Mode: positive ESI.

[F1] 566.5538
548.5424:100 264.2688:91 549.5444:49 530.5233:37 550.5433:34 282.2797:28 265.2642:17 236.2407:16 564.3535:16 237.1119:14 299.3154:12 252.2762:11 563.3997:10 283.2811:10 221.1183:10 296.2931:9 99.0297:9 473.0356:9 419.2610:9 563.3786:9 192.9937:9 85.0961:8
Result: Mass differences fit H2O to 548.5424. Main product ions: 548.5424 C36H70NO2+, 530.5233 C36H68NO+, 264.2688 C18H34N+. A weak lead: Cer 36:1;O2, C36H71NO3, [M+H]+. Estimated probability 0.58. RT = 392 s

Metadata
Acquired on: maXis
Study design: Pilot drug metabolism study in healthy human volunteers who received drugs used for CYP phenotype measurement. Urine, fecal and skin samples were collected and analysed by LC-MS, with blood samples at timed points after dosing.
Run details: run type: blank
Title: DrugMetabolism
Tags: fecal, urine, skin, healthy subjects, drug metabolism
